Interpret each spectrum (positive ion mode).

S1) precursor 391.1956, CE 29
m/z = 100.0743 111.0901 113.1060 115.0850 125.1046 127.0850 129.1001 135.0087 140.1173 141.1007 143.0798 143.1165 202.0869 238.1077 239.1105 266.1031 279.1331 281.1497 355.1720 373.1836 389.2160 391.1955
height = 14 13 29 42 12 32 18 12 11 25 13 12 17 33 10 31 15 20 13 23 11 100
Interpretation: Mass differences fit H2O to 373.1836. By mass alone: 143.0798 C6H11N2O2+, 115.0850 C5H11N2O+, 113.1060 C6H13N2+, 111.0901 C6H11N2+. No confident formula. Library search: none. It comes off at 395 s.

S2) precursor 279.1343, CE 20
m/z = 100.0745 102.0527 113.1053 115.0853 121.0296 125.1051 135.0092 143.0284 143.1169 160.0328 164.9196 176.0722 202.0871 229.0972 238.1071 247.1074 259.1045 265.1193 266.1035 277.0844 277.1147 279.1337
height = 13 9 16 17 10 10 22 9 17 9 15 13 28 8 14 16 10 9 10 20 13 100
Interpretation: Mass differences fit CH4O to 247.1074. By mass alone: 143.1169 C7H15N2O+, 115.0853 C5H11N2O+. No confident formula. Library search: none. It comes off at 401 s.

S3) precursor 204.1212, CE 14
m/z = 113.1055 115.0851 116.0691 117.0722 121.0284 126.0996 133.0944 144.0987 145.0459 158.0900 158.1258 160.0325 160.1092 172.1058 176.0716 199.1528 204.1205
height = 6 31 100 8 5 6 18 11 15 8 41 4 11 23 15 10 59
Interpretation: Best ion formula, uncertain: C9H18NO4+. It comes off at 403 s.

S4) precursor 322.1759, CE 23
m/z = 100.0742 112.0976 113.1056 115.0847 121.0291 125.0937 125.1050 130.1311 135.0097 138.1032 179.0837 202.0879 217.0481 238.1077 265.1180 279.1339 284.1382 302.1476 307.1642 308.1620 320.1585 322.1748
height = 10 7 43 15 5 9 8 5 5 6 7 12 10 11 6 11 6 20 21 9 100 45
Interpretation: By mass alone: 115.0847 C5H11N2O+, 113.1056 C6H13N2+. No confident formula. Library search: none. It comes off at 411 s.

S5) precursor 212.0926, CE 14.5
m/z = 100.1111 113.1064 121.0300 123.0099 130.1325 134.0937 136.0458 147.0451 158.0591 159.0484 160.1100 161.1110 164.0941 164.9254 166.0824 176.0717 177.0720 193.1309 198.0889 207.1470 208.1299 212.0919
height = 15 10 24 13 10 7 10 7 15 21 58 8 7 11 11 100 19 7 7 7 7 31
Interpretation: Mass differences fit 2 H2O to 176.0717, C3H9NO2 to 121.0300. By mass alone: 100.1111 C6H14N+. No confident formula. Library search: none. It comes off at 426 s.

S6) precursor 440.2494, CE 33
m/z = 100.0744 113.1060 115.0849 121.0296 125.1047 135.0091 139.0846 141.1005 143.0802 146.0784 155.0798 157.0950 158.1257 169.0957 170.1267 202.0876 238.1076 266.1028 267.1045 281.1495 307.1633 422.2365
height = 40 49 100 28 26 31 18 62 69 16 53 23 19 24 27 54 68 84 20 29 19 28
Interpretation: By mass alone: 170.1267 C8H16N3O+, 143.0802 C6H11N2O2+, 115.0849 C5H11N2O+, 113.1060 C6H13N2+. No confident formula. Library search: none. It comes off at 428 s.

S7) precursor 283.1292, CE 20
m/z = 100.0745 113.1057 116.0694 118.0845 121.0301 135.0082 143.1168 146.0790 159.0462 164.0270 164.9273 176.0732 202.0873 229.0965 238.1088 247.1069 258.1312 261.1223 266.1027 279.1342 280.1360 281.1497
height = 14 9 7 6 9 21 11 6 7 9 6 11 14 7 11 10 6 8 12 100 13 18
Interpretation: Best ion formula, uncertain: C10H23N2O5S+. This scan alone may not settle the call. Much of the strong signal is not assigned to this ion. It comes off at 429 s.

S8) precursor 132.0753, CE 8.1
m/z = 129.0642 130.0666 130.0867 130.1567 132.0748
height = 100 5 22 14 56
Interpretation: Composition C4H10N3O2+; not identified further. This scan alone may not settle the call. Much of the strong signal is not assigned to this ion. It comes off at 432 s.

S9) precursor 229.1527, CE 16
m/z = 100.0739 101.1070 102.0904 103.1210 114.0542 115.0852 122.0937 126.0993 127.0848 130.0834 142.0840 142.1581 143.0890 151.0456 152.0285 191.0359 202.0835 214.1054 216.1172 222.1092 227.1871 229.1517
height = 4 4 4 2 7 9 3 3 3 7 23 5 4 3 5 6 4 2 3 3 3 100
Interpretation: Composition C11H21N2O3+; not identified further. This scan alone may not settle the call. It comes off at 439 s.

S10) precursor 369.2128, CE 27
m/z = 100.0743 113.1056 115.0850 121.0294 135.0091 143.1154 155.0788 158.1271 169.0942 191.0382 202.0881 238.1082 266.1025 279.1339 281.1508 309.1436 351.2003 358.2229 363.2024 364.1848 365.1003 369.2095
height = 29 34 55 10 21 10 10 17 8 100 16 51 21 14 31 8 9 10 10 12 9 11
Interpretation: By mass alone: 158.1271 C7H16N3O+, 115.0850 C5H11N2O+, 113.1056 C6H13N2+. No confident formula. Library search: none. It comes off at 443 s.

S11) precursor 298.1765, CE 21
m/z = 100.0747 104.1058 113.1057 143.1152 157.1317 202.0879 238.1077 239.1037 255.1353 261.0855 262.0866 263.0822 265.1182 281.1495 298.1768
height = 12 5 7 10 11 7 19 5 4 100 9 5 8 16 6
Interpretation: Mass differences fit NH3 to 281.1495. By mass alone: 113.1057 C6H13N2+, 104.1058 C5H14NO+. No confident formula. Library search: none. It comes off at 448 s.

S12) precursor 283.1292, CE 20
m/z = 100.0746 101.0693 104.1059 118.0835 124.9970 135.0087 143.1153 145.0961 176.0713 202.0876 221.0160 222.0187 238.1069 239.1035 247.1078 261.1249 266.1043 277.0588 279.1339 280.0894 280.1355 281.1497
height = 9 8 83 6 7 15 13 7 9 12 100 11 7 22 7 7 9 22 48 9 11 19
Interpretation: Best ion formula, uncertain: C10H23N2O5S+. This scan alone may not settle the call. It comes off at 449 s.

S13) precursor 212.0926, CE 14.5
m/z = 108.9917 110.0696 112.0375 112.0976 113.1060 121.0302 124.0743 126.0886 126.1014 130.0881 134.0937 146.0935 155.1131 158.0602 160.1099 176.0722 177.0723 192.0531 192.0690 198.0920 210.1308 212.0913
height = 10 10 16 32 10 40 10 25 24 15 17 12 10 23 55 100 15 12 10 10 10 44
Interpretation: Mass differences fit 2 H2O to 176.0722, 3 H2O to 158.0602, C3H9NO2 to 121.0302. By mass alone: 126.1014 C6H12N3+, 110.0696 C5H8N3+. No confident formula. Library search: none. It comes off at 469 s.

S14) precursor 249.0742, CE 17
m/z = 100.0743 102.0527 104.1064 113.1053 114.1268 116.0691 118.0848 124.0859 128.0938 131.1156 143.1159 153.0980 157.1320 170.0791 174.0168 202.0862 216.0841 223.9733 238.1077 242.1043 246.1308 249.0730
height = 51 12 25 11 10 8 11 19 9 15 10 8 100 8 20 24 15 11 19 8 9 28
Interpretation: By mass alone: 118.0848 C5H12NO2+, 116.0691 C5H10NO2+, 104.1064 C5H14NO+. No confident formula. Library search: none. It comes off at 472 s.

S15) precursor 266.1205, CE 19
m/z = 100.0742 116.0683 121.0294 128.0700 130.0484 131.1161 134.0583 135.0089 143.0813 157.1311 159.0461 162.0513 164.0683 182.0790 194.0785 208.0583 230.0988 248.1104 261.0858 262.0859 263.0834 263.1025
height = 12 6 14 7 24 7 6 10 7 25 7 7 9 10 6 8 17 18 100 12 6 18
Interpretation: Best ion formula, uncertain: C10H20NO7+. This scan alone may not settle the call. It comes off at 479 s.

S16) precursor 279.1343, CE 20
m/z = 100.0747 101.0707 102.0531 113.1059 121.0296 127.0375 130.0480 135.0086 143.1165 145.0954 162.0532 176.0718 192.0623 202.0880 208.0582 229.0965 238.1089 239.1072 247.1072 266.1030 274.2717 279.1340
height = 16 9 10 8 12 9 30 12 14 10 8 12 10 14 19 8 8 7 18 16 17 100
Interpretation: Mass differences fit CH4O to 247.1072. By mass alone: 145.0954 C6H13N2O2+, 130.0480 C5H8NO3+, 113.1059 C6H13N2+, 101.0707 C4H9N2O+. No confident formula. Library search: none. It comes off at 482 s.

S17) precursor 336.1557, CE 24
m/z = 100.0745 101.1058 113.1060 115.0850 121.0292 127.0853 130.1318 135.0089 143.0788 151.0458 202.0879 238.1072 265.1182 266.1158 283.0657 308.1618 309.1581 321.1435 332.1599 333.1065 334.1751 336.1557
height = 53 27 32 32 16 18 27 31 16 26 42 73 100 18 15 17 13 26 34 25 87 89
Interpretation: Mass differences fit CO to 308.1618. By mass alone: 115.0850 C5H11N2O+, 113.1060 C6H13N2+, 101.1058 C5H13N2+. No confident formula. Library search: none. It comes off at 483 s.

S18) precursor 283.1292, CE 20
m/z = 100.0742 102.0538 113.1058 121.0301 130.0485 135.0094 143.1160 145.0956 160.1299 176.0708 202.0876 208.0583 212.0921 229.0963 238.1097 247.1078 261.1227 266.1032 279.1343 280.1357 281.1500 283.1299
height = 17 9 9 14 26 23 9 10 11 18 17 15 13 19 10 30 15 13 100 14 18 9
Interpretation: Best ion formula, uncertain: C10H23N2O5S+. This scan alone may not settle the call. It comes off at 485 s.

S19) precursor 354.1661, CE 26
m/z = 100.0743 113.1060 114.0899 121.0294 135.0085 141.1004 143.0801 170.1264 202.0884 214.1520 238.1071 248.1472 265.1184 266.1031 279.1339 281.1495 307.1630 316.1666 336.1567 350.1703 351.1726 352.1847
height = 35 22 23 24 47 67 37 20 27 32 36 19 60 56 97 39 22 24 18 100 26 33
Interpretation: Mass differences fit H2O to 336.1567, C2H5NO2 to 279.1339. By mass alone: 143.0801 C6H11N2O2+, 113.1060 C6H13N2+. No confident formula. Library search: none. It comes off at 502 s.

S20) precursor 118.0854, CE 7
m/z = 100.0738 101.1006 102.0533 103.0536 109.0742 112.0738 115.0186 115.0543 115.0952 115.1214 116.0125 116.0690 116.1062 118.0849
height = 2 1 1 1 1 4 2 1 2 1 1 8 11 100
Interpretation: Composition C5H12NO2+; not identified further. It comes off at 513 s.

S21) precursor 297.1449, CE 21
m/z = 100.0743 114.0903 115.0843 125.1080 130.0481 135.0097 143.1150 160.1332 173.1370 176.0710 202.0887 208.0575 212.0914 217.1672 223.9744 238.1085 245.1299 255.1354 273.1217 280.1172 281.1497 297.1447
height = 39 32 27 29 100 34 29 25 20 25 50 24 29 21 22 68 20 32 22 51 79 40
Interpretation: Mass differences fit NH3 to 280.1172, C2H2O to 255.1354. Ranked ion formulas (unconfirmed): C11H25N2O5S+ (score 0.27, explains 48%). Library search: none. It comes off at 516 s.

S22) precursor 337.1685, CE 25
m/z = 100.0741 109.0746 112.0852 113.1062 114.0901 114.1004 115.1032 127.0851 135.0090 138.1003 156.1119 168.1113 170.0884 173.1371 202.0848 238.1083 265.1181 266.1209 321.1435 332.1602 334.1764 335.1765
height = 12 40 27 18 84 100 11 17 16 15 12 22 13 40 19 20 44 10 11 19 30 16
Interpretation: By mass alone: 168.1113 C8H14N3O+, 113.1062 C6H13N2+, 112.0852 C5H10N3+, 109.0746 C6H9N2+. No confident formula. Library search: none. It comes off at 527 s.

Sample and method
Source: Homo sapiens
Instrument: Agilent 6550 QTOF
Sample metadata: material: follicular fluid; method: HILIC positive mode; fertility status: Control; sample source: Follicular fluid
Project: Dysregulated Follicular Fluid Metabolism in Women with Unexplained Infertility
